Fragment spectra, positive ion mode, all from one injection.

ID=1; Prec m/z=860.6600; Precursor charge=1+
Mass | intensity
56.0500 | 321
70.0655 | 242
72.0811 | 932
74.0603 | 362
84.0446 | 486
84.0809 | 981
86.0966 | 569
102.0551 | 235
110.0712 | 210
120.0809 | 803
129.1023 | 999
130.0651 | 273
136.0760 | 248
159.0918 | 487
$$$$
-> By mass alone: 129.1023 C6H13N2O+, 120.0809 C8H10N+, 86.0966 C5H12N+, 84.0809 C5H10N+, 72.0811 C4H10N+. Formula: undetermined. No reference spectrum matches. Eluted at 4.1 min.

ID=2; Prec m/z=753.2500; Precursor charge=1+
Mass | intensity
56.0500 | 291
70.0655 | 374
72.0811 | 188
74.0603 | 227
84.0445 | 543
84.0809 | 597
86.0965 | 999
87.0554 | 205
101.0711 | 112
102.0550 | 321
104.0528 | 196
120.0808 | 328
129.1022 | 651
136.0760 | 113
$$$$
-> By mass alone: 129.1022 C6H13N2O+, 86.0965 C5H12N+, 84.0809 C5H10N+, 84.0445 C4H6NO+, 70.0655 C4H8N+. Formula: undetermined. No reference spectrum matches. Eluted at 4.1 min.

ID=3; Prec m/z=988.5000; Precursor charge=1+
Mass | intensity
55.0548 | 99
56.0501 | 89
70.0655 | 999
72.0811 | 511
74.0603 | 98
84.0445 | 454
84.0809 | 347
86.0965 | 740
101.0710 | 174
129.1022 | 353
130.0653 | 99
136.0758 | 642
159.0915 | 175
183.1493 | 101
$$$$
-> By mass alone: 136.0758 C8H10NO+, 86.0965 C5H12N+, 84.0445 C4H6NO+, 72.0811 C4H10N+, 70.0655 C4H8N+. Formula: undetermined. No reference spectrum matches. Eluted at 4.2 min.

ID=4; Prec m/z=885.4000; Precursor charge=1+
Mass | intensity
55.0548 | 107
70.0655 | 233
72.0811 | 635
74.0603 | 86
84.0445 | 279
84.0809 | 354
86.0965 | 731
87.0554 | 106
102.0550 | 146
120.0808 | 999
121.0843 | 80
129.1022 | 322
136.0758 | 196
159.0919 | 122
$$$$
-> By mass alone: 129.1022 C6H13N2O+, 120.0808 C8H10N+, 86.0965 C5H12N+, 84.0809 C5H10N+, 72.0811 C4H10N+. Formula: undetermined. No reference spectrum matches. Eluted at 4.3 min.

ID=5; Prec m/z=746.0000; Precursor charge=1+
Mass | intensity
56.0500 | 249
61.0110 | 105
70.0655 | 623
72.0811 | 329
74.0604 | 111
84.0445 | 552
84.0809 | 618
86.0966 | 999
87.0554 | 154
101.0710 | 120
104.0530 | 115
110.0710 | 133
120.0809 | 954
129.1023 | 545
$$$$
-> By mass alone: 120.0809 C8H10N+, 86.0966 C5H12N+, 84.0809 C5H10N+, 84.0445 C4H6NO+, 70.0655 C4H8N+. Formula: undetermined. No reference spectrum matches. Eluted at 4.4 min.

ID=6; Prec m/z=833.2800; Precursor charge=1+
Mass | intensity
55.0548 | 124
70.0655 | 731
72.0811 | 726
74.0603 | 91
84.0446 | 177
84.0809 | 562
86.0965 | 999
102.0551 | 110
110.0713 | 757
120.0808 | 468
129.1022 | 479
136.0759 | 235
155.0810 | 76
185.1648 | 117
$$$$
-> By mass alone: 110.0713 C5H8N3+, 86.0965 C5H12N+, 84.0809 C5H10N+, 72.0811 C4H10N+, 70.0655 C4H8N+. Formula: undetermined. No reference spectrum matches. Eluted at 4.6 min.

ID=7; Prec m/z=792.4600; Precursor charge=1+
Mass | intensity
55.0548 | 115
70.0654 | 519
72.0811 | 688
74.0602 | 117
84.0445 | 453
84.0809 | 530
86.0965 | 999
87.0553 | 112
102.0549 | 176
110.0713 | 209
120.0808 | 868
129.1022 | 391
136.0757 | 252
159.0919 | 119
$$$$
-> Fragments: 120.0808 C8H10N+, 86.0965 C5H12N+, 84.0809 C5H10N+, 72.0811 C4H10N+. Best ion formula, uncertain: C37H62N9O10+. (p = 0.58). Eluted at 4.7 min.

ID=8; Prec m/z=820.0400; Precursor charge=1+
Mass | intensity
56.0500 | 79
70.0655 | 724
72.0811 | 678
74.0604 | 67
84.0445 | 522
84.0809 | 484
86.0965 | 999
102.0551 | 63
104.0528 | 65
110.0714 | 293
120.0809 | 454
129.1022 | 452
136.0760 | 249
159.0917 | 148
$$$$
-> By mass alone: 86.0965 C5H12N+, 84.0809 C5H10N+, 84.0445 C4H6NO+, 72.0811 C4H10N+, 70.0655 C4H8N+. Formula: undetermined. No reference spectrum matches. Eluted at 4.9 min.

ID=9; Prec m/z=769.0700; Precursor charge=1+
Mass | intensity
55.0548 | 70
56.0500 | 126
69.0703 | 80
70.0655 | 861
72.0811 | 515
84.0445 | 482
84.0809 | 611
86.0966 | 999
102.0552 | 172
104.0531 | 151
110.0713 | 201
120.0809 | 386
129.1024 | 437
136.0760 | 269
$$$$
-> By mass alone: 86.0966 C5H12N+, 84.0809 C5H10N+, 84.0445 C4H6NO+, 72.0811 C4H10N+, 70.0655 C4H8N+. Formula: undetermined. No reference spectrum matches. Eluted at 5.4 min.

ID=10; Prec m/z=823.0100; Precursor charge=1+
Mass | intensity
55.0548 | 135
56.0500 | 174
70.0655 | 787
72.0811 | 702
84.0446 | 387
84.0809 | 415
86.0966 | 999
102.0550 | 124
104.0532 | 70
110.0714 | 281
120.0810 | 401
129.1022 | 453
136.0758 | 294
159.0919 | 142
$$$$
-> By mass alone: 129.1022 C6H13N2O+, 86.0966 C5H12N+, 84.0809 C5H10N+, 72.0811 C4H10N+, 70.0655 C4H8N+. Formula: undetermined. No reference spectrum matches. Eluted at 5.5 min.

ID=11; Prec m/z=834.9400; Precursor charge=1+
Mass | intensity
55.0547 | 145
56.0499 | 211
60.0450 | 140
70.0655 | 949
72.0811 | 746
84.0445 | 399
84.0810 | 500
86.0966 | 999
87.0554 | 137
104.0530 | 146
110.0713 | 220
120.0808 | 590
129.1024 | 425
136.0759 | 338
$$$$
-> By mass alone: 120.0808 C8H10N+, 86.0966 C5H12N+, 84.0810 C5H10N+, 72.0811 C4H10N+, 70.0655 C4H8N+. Formula: undetermined. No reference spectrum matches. Eluted at 5.5 min.

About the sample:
Source: Mus musculus
Acquired on: Q Exactive
Preparation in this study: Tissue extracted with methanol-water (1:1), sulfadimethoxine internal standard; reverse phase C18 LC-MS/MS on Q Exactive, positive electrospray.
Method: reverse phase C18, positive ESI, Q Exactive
Extract: methanol-water (1:1)
Study: ABX 3D Mouse Plates 1-16
